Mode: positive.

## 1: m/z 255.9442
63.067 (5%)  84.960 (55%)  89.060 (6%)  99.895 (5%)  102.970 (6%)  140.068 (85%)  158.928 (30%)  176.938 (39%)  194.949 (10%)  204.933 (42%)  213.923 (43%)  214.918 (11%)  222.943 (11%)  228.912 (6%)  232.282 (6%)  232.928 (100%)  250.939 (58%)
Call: Reads as inorganic or metal-containing ion. RT 0.5 min.

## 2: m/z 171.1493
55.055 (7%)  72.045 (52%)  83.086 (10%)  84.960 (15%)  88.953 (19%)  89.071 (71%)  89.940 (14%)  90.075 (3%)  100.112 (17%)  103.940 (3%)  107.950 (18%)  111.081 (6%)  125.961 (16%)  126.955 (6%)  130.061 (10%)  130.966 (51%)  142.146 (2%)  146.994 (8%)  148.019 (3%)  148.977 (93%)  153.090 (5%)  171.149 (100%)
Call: Best ion formula, uncertain: C9H19N2O+. RT 0.5 min.

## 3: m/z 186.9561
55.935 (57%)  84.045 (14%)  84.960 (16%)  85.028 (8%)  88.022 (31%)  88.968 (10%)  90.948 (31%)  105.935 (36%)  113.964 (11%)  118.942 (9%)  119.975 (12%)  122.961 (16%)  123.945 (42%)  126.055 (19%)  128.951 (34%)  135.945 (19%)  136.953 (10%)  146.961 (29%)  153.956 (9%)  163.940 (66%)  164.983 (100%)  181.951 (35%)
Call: Reads as inorganic or metal-containing ion. RT 0.6 min.

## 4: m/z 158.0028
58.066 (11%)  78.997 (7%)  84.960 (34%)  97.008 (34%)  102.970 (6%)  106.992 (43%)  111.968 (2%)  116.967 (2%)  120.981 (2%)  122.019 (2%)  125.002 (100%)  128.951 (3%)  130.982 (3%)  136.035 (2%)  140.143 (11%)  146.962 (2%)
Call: Reads as calcium adduct ion (CaC6H4N3+). RT 0.3 min.

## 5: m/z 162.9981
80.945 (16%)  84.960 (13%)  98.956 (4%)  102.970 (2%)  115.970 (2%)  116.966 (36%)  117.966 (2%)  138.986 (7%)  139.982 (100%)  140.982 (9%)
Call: Reads as inorganic or metal-containing ion. RT 0.7 min.

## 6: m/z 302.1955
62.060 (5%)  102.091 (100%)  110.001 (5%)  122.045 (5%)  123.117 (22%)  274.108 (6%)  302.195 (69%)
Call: Likely CC1(C)CC(OC(=O)CCC(=O)O)CC(C)(C)N1CCO (C15H27NO5, [M+H]+). RT 0.8 min.
Candidates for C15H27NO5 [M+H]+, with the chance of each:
  CC1(C)CC(OC(=O)CCC(=O)O)CC(C)(C)N1CCO, p=0.71
  none of these, p=0.29
Peak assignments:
  62.060 C2H8NO+
  102.091 C5H12NO+
  122.045 C3H8NO4+
  123.117 C9H15+
  302.195 precursor

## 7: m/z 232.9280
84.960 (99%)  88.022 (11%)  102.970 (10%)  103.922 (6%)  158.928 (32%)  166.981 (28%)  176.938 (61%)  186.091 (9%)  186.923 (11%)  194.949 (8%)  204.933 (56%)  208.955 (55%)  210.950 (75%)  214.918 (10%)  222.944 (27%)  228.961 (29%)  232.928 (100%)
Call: Reads as inorganic or metal-containing ion. RT 0.3 min.

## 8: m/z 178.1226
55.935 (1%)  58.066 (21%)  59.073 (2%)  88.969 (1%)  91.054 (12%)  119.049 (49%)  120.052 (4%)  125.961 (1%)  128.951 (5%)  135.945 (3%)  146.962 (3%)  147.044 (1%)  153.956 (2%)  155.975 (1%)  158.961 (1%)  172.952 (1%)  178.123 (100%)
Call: Likely trimethyl(phenacyl)azanium, C[N+](C)(C)CC(=O)c1ccccc1 (C11H16NO, [M]+). RT 0.7 min.
Candidates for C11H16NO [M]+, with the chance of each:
  trimethyl(phenacyl)azanium, C[N+](C)(C)CC(=O)c1ccccc1, p=0.76
  none of these, p=0.24
Peak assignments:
  58.066 C3H8N+ dimethyliminium
  91.054 C7H7+ loss of C4H9NO
  119.049 C8H7O+ (*CC(=O)c1ccccc1)
  178.123 precursor

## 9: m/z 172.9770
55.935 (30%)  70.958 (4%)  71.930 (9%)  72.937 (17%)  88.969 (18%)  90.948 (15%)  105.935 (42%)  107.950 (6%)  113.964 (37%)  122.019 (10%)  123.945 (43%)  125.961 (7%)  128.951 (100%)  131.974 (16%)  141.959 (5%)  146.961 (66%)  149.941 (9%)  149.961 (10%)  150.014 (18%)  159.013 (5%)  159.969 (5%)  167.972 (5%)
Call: Reads as inorganic or metal-containing ion. RT 0.3 min.

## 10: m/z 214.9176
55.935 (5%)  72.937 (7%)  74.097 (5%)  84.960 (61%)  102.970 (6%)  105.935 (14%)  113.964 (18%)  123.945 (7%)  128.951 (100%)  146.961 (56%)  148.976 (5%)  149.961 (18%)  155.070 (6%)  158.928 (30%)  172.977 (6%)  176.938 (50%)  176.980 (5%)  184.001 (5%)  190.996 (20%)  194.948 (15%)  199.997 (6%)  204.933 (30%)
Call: Reads as inorganic or metal-containing ion. RT 0.3 min.

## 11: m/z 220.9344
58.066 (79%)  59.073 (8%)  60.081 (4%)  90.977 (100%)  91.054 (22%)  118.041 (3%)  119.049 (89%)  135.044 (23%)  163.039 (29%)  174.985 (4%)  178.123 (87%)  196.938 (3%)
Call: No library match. No confident formula. RT 0.5 min.

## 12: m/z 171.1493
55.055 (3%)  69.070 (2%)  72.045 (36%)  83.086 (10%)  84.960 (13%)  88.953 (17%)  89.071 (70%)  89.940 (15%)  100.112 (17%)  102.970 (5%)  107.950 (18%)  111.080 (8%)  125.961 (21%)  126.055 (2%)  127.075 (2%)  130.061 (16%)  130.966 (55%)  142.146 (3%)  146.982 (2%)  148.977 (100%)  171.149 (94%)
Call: Best ion formula, uncertain: C9H19N2O+. Much of the strong signal is not assigned to this ion. RT 0.8 min.

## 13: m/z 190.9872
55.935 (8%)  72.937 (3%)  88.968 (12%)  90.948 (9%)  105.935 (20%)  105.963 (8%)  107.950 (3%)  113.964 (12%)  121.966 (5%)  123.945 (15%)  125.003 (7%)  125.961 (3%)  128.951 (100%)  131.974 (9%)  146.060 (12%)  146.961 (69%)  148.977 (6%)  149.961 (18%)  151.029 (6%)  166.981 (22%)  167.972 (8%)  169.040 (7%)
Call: Reads as inorganic or metal-containing ion. RT 0.3 min.

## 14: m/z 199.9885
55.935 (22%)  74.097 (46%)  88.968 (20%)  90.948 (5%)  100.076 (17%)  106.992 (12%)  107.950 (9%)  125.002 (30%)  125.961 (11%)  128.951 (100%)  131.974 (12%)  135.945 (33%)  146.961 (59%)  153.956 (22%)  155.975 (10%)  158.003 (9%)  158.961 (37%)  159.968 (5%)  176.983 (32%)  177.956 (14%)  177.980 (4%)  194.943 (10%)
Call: Reads as inorganic or metal-containing ion. RT 0.6 min.

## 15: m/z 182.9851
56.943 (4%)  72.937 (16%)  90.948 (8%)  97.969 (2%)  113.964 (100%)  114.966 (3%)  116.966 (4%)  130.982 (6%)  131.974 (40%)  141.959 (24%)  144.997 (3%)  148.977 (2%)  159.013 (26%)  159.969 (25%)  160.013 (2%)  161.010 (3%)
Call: Reads as inorganic or metal-containing ion. RT 0.4 min.

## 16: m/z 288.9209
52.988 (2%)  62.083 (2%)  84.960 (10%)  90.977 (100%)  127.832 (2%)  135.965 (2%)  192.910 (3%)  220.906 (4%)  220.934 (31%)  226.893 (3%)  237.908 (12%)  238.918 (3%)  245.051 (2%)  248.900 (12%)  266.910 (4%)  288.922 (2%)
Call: Reads as inorganic or metal-containing ion. RT 0.6 min.

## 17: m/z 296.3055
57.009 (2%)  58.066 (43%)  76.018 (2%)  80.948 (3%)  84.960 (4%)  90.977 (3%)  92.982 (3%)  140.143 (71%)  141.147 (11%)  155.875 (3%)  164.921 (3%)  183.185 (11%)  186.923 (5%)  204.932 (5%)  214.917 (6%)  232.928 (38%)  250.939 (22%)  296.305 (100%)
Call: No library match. No confident formula. RT 0.3 min.

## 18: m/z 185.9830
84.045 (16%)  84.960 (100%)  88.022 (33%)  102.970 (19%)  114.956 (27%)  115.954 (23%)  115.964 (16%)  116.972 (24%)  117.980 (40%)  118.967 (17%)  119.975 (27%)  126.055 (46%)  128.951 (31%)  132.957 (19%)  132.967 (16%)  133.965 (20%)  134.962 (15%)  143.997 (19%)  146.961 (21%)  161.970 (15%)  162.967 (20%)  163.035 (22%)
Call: Reads as inorganic or metal-containing ion. RT 0.3 min.

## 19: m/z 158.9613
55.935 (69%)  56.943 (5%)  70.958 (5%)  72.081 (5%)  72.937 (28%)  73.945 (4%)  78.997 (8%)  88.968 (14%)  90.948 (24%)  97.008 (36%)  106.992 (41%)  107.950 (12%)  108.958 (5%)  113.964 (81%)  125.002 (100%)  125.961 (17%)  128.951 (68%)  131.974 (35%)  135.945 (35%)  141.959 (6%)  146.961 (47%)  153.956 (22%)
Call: Reads as inorganic or metal-containing ion. RT 0.8 min.

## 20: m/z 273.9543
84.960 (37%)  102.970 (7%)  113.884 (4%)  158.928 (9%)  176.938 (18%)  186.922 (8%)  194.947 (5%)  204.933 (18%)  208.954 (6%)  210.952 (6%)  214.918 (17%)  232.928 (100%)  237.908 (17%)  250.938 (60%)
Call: Reads as inorganic or metal-containing ion. RT 0.3 min.

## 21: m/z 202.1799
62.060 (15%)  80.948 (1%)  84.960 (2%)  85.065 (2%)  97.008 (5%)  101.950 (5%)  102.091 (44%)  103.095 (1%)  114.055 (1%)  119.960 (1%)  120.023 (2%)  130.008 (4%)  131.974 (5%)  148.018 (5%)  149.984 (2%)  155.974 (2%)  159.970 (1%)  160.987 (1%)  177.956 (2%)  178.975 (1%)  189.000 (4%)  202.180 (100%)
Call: [M+H]+ of C11H23NO2; best candidate, uncertain: 4-Hydroxy-1-(2-hydroxyethyl)-2,2,6,6-tetramethylpiperidine, CC1(C)CC(O)CC(C)(C)N1CCO. RT 0.3 min.
Candidates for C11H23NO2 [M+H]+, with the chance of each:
  4-Hydroxy-1-(2-hydroxyethyl)-2,2,6,6-tetramethylpiperidine, CC1(C)CC(O)CC(C)(C)N1CCO, p=0.54
  1-(2-hydroxyethyl)-2,2,5,5-tetramethylpiperidin-4-ol, CC1(C)CN(CCO)C(C)(C)CC1O, p=0.07
  1-hydroxy-2,2,6-trimethyl-6-propylpiperidin-4-ol, CCCC1(C)CC(O)CC(C)(C)N1O, p=0.07
  2,2-diethyl-1-hydroxy-6,6-dimethylpiperidin-4-ol, CCC1(CC)CC(O)CC(C)(C)N1O, p=0.04
  none of these, p=0.28
Peak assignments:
  62.060 C2H8NO+
  102.091 C5H12NO+
  202.180 precursor

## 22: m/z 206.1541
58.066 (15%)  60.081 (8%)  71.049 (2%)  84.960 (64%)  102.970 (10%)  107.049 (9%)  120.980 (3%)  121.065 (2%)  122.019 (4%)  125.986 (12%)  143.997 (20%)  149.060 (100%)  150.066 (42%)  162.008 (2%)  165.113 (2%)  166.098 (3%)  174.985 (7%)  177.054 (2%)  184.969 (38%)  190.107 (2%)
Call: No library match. No confident formula. RT 0.3 min.

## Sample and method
MS platform: Q Exactive
Study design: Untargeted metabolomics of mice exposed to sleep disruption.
Run type: blank
Method: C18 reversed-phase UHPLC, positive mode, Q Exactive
Study: ONR MouseStudy
